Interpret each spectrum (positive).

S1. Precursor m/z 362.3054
91.054 100 C7H7+
254.249 9 C16H32NO+
270.244 28
362.307 44 C23H40NO2+ precursor
Interpretation: [M]+ of C23H40NO2; probably C[N+](C)(CCCCCCCCCCCCCC(=O)O)Cc1ccccc1 or a near isomer. Retention time: 6.3 min.
Structure candidates for C23H40NO2 [M]+, most likely first: C[N+](C)(CCCCCCCCCCCCCC(=O)O)Cc1ccccc1 0.80 | none of these 0.20

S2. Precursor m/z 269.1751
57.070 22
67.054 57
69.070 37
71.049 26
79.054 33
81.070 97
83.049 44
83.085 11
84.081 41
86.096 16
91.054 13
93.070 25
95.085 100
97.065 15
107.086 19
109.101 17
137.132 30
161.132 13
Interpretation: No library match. No confident formula. Mass differences fit C5H8O4 to 137.132. Fragments with one fitting formula: 161.132 C12H17+, 137.132 C10H17+, 109.101 C8H13+, 107.086 C8H11+, 97.065 C6H9O+, 95.085 C7H11+, 93.070 C7H9+, 91.054 C7H7+, 86.096 C5H12N+, 84.081 C5H10N+, 83.085 C6H11+, 83.049 C5H7O+, 81.070 C6H9+, 79.054 C6H7+, 71.049 C4H7O+, 69.070 C5H9+, 67.054 C5H7+, 57.070 C4H9+. Often a marker: 86.096 (leucine or isoleucine immonium), 84.081 (lysine or pipecolate immonium); isomers are possible. Retention time: 5.9 min.

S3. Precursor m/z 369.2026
84.044 100 C4H6NO+
85.028 4 C4H5O2+
130.050 78 C5H8NO3+
177.128 9 C12H17O+
182.958 4
205.122 9 C13H17O2+
222.149 5 C13H20NO2+
240.159 13 C13H22NO3+
260.164 7 C16H22NO2+
278.175 21 C16H24NO3+ (loss of C2H5NO3)
306.170 11 C17H24NO4+ (loss of CH5NO2)
Interpretation: Ion formula probably C18H29N2O6+. A better scan would help confirm this. Retention time: 6.5 min.

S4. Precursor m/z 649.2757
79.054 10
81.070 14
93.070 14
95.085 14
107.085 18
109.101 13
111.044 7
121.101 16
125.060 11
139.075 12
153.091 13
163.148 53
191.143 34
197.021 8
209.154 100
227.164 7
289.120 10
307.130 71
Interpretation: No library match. Ranked ion formulas (unconfirmed): C38H42NaO8+, score 0.10. Fragments with one fitting formula: 163.148 C12H19+, 125.060 C7H9O2+, 121.101 C9H13+, 111.044 C6H7O2+, 109.101 C8H13+, 107.085 C8H11+, 95.085 C7H11+, 93.070 C7H9+, 81.070 C6H9+, 79.054 C6H7+. Retention time: 6.0 min.

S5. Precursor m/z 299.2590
57.033 45 C3H5O+
57.070 98 C4H9+
67.054 41 C5H7+
69.070 100 C5H9+
71.085 33 C5H11+
79.054 13 C6H7+
81.070 60 C6H9+
83.049 19 C5H7O+
83.086 29 C6H11+
85.101 13 C6H13+
95.086 75 C7H11+
97.101 14 C7H13+
109.101 45 C8H13+
123.117 16 C9H15+
158.097 16
198.128 23
226.160 53
299.259 23 C18H35O3+ precursor
Interpretation: Likely the lipid MG 15:0 (C18H36O4, [M+H-H2O]+). Retention time: 6.7 min.

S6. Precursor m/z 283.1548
57.033 100 C3H5O+
67.054 7 C5H7+
79.054 7 C6H7+
81.070 12 C6H9+
85.065 8 C5H9O+
91.054 8 C7H7+
93.070 12 C7H9+
95.085 12 C7H11+
105.070 5 C8H9+
107.086 10 C8H11+
119.085 11 C9H11+
121.101 5 C9H13+
131.086 5 C10H11+
135.117 20 C10H15+
145.101 7 C11H13+
147.081 8 C10H11O+
193.086 6 C11H13O3+ (loss of C4H10O2)
247.134 5
Interpretation: Likely formula C15H22O5 ([M+H]+, ion C15H23O5+). Retention time: 6.0 min.
Structure candidates for C15H22O5 [M+H]+, most likely first: artemisinin, CC1CCC2C(C)C(=O)OC3OC4(C)CCC1C32OO4 0.16 | CC1CCC2C(C)C(=O)OC23C2OOC(C)(CCC13)O2 0.03 | none of these 0.81

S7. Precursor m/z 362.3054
91.054 100 C7H7+
254.248 10 C16H32NO+
270.244 31 C16H32NO2+ (loss of C7H8)
362.307 36 C23H40NO2+ precursor
Interpretation: [M]+ of C23H40NO2; probably C[N+](C)(CCCCCCCCCCCCCC(=O)O)Cc1ccccc1 or a near isomer. Retention time: 6.2 min.
Structure candidates for C23H40NO2 [M]+, most likely first: C[N+](C)(CCCCCCCCCCCCCC(=O)O)Cc1ccccc1 0.80 | none of these 0.20

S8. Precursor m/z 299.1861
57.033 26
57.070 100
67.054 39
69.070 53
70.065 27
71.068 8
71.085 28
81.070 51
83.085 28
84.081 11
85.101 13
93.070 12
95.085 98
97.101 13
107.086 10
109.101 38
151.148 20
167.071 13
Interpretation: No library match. No confident formula. Fragments with one fitting formula: 167.071 C9H11O3+, 151.148 C11H19+, 109.101 C8H13+, 107.086 C8H11+, 97.101 C7H13+, 95.085 C7H11+, 93.070 C7H9+, 85.101 C6H13+, 84.081 C5H10N+, 83.085 C6H11+, 81.070 C6H9+, 71.085 C5H11+, 70.065 C4H8N+, 69.070 C5H9+, 67.054 C5H7+, 57.070 C4H9+, 57.033 C3H5O+. Often a marker: 70.065 (proline immonium); isomers are possible. Retention time: 6.3 min.

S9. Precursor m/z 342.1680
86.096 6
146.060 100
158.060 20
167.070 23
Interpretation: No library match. Ranked ion formulas (unconfirmed): C13H29NO7P+, score 0.77. Under C13H29NO7P+: main product ions: 167.070 C9H11O3+, 158.060 C10H8NO+, 146.060 C9H8NO+, 86.096 C5H12N+. Retention time: 6.2 min.

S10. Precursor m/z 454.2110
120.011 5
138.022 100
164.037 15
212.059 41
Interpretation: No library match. Ranked ion formulas (unconfirmed): C19H36NO9S+, score 0.56. Under C19H36NO9S+: main product ions: 212.059 C6H14NO5S+, 164.037 C5H10NO3S+, 138.022 C3H8NO3S+, 120.011 C3H6NO2S+. Retention time: 6.4 min.

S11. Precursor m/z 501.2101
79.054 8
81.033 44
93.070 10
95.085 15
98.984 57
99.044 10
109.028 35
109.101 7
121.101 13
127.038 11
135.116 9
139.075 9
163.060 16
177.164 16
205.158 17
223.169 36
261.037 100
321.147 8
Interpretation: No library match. Ranked ion formulas (unconfirmed): C20H38O12P+, score 0.71; C25H34NaO9+, score 0.24. Top candidate: [M+H]+ of C20H37O12P. Under C20H38O12P+: main product ions: 321.147 C14H26O6P+, 261.037 C6H14O9P+, 223.169 C14H23O2+, 205.158 C14H21O+, 177.164 C13H21+, 163.060 C6H11O5+, 139.075 C8H11O2+, 135.116 C10H15+, 127.038 C6H7O3+, 121.101 C9H13+, 109.101 C8H13+, 109.028 C6H5O2+, 99.044 C5H7O2+, 98.984 H4O4P+, 95.085 C7H11+, 93.070 C7H9+, 81.033 C5H5O+, 79.054 C6H7+. Retention time: 6.1 min.

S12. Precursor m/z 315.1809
89.060 29 C4H9O2+ (*CCOCCO)
91.055 10 C7H7+
93.070 27 C7H9+
95.050 10 C6H7O+ (*Oc1ccccc1)
103.055 6 C8H7+
121.066 100 C8H9O+ (*CCOc1ccccc1)
133.086 6 C6H13O3+ (*CCOCCOCCO)
147.081 5 C10H11O+
165.092 9 C10H13O2+ (*CCOCCOc1ccccc1)
Interpretation: [M+H]+ of C16H26O6, probably 2-[2-[2-[2-(2-phenoxyethoxy)ethoxy]ethoxy]ethoxy]ethanol, OCCOCCOCCOCCOCCOc1ccccc1. Likely class: Phenol ethers. Retention time: 6.2 min.
Structure candidates for C16H26O6 [M+H]+, most likely first: 2-[2-[2-[2-(2-phenoxyethoxy)ethoxy]ethoxy]ethoxy]ethanol, OCCOCCOCCOCCOCCOc1ccccc1 0.71 | none of these 0.29

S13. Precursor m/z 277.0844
67.054 12 C5H7+
71.085 7 C5H11+
79.054 11 C6H7+
81.033 9 C5H5O+
81.070 100 C6H9+
83.049 6 C5H7O+
91.054 15 C7H7+
93.070 11 C7H9+
95.049 18 C6H7O+
97.065 27 C6H9O+
98.984 8 C2H4KO2+
105.070 24 C8H9+
107.085 8 C8H11+
109.065 5 C7H9O+
109.101 7 C8H13+
133.101 13 C10H13+
151.112 15 C10H15O+
179.107 7 C11H15O2+ (loss of C2H3KO2)
Interpretation: Ion formula probably C13H18KO4+. This ion alone may not settle the call. Retention time: 6.2 min.

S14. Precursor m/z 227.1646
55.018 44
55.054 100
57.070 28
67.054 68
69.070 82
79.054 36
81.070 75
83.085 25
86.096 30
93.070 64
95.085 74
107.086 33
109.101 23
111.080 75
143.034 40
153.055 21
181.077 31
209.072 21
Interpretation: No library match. No confident formula. Fragments with one fitting formula: 111.080 C7H11O+, 109.101 C8H13+, 107.086 C8H11+, 95.085 C7H11+, 93.070 C7H9+, 83.085 C6H11+, 81.070 C6H9+, 79.054 C6H7+, 69.070 C5H9+, 67.054 C5H7+, 57.070 C4H9+, 55.054 C4H7+, 55.018 C3H3O+. Retention time: 6.4 min.

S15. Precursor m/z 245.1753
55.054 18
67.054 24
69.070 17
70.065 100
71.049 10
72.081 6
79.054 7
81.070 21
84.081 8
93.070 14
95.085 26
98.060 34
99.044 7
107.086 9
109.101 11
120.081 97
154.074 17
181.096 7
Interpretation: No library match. No confident formula. Fragments with one fitting formula: 120.081 C8H10N+, 109.101 C8H13+, 99.044 C5H7O2+, 95.085 C7H11+, 84.081 C5H10N+, 81.070 C6H9+, 72.081 C4H10N+, 71.049 C4H7O+, 70.065 C4H8N+, 69.070 C5H9+, 67.054 C5H7+, 55.054 C4H7+. Often a marker: 120.081 (phenylalanine immonium), 70.065 (proline immonium); isomers are possible. Retention time: 6.4 min.

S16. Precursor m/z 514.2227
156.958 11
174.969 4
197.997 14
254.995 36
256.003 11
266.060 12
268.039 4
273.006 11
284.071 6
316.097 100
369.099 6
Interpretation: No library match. Ranked ion formulas (unconfirmed): C23H36N3O8S+, score 0.23. Retention time: 6.4 min.

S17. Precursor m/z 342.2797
67.054 5 C5H7+
69.070 11 C5H9+
81.070 15 C6H9+
86.096 10 C5H12N+
91.054 100 C7H7+
95.085 8 C7H11+
107.086 12 C8H11+
109.101 9 C8H13+
115.050 7
120.977 5
121.101 9 C9H13+
163.148 9 C12H19+
185.071 12
191.145 6
209.154 9
213.068 7
250.217 17 C16H28NO+ (loss of C7H8)
342.281 21 C23H36NO+ precursor
Interpretation: Likely formula C23H35NO ([M+H]+, ion C23H36NO+). Retention time: 6.7 min.

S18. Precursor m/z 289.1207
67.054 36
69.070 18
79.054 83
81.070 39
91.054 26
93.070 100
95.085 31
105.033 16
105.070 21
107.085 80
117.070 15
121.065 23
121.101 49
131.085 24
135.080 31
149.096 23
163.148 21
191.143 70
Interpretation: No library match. Ranked ion formulas (unconfirmed): C13H22O5P+, score 0.51. Top candidate: [M+H]+ of C13H21O5P. Under C13H22O5P+: peaks explained: 191.143 C13H19O+, 163.148 C12H19+, 149.096 C10H13O+, 135.080 C9H11O+, 131.085 C10H11+, 121.101 C9H13+, 121.065 C8H9O+, 117.070 C9H9+, 107.085 C8H11+, 105.070 C8H9+, 105.033 C7H5O+, 95.085 C7H11+, 93.070 C7H9+, 91.054 C7H7+, 81.070 C6H9+, 79.054 C6H7+, 69.070 C5H9+, 67.054 C5H7+. Mass differences fit H3PO4 to 191.143. Retention time: 6.0 min.

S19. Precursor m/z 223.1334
55.054 64 C4H7+
67.054 19 C5H7+
69.070 9 C5H9+
79.054 21 C6H7+
81.070 55 C6H9+
83.049 8 C5H7O+
85.065 100 C5H9O+
91.054 10 C7H7+
93.070 14 C7H9+
95.085 16 C7H11+
105.070 12 C8H9+
107.085 9 C8H11+
109.065 20 C7H9O+
109.101 22 C8H13+
153.055 15 C8H9O3+ (loss of C5H10)
172.007 13
179.118 14
207.150 33
Interpretation: Likely formula C13H18O3 ([M+H]+, ion C13H19O3+). Retention time: 5.9 min.

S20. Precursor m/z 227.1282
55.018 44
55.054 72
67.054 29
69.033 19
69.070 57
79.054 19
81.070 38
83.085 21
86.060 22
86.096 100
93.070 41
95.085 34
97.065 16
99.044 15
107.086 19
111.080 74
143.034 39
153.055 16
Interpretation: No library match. No confident formula. Mass differences fit C5H8O4 to 95.085, C6H10O4 to 81.070. Fragments with one fitting formula: 153.055 C8H9O3+, 111.080 C7H11O+, 107.086 C8H11+, 99.044 C5H7O2+, 97.065 C6H9O+, 95.085 C7H11+, 93.070 C7H9+, 86.096 C5H12N+, 83.085 C6H11+, 81.070 C6H9+, 79.054 C6H7+, 69.070 C5H9+, 69.033 C4H5O+, 67.054 C5H7+, 55.054 C4H7+, 55.018 C3H3O+. Often a marker: 86.096 (leucine or isoleucine immonium); isomers are possible. Retention time: 6.4 min.

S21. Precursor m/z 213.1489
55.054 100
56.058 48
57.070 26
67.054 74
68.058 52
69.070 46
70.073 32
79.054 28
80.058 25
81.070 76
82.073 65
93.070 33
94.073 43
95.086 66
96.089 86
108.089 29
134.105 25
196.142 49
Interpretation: Ion formula C12H21O3+; adduct and structure open. Much of the strong signal is not assigned to this ion. Retention time: 6.4 min.

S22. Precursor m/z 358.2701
72.081 75 C4H10N+
73.084 20
86.096 100 C5H12N+
87.100 29
143.118 47 C7H15N2O+
144.121 31
188.165 34 C10H22NO2+
189.168 45
200.165 8 C11H22NO2+
Interpretation: Likely formula C18H35N3O4 ([M+H]+, ion C18H36N3O4+). Retention time: 6.6 min.
Structure candidates for C18H35N3O4 [M+H]+, most likely first: Ile-Ile-Ile, CCC(C)C(N)C(=O)NC(C(=O)NC(C(=O)O)C(C)CC)C(C)CC 0.14 | Leu-leu-leu, CC(C)CC(N)C(=O)NC(CC(C)C)C(=O)NC(CC(C)C)C(=O)O 0.10 | none of these 0.76

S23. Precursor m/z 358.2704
67.054 5 C5H7+
69.070 8 C5H9+
72.081 74 C4H10N+
86.096 100 C5H12N+
91.054 10 C7H7+
93.070 6 C7H9+
95.086 7 C7H11+
107.086 5 C8H11+
143.118 14 C7H15N2O+
157.134 22 C8H17N2O+
174.149 53 C9H20NO2+
185.128 9 C9H17N2O2+
243.145 6
245.188 14 C15H23N3+•
251.149 7
252.150 25
260.202 11
299.140 7
Interpretation: Ion formula probably C18H36N3O4+. Retention time: 6.3 min.
Structure candidates for C18H35N3O4 [M+H]+, most likely first: Ile-Ile-Leu, CCC(C)C(N)C(=O)NC(C(=O)NC(CC(C)C)C(=O)O)C(C)CC 0.12 | none of these 0.88

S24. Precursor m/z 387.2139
84.044 100 C4H6NO+
129.065 5 C5H9N2O2+
130.049 92 C5H8NO3+
159.116 4 C12H15+
177.127 10 C12H17O+
205.122 10 C13H17O2+
222.149 6 C13H20NO2+
240.159 15 C13H22NO3+
260.164 6 C16H22NO2+
278.175 25 C16H24NO3+
288.160 4 C17H22NO3+ (loss of CH9NO4)
306.171 17 C17H24NO4+ (loss of CH7NO3)
324.181 9 C17H26NO5+ (loss of CH5NO2)
352.175 5 C18H26NO6+ (loss of H2O + NH3)
Interpretation: Likely formula C18H30N2O7 ([M+H]+, ion C18H31N2O7+). Retention time: 6.5 min.

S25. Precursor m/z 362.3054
91.054 100 C7H7+
252.232 4 C16H30NO+
254.248 6 C16H32NO+
270.244 24
319.225 6
362.307 31 C23H40NO2+ precursor
Interpretation: [M]+ of C23H40NO2; probably C[N+](C)(CCCCCCCCCCCCCC(=O)O)Cc1ccccc1 or a near isomer. Retention time: 6.3 min.
Structure candidates for C23H40NO2 [M]+, most likely first: C[N+](C)(CCCCCCCCCCCCCC(=O)O)Cc1ccccc1 0.80 | none of these 0.20

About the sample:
Sample origin: Streptomyces coelicolor
Acquired on: Orbitrap ID-X
Extract: butanol
Method: Orbitrap ID-X LC-MS/MS
Dataset: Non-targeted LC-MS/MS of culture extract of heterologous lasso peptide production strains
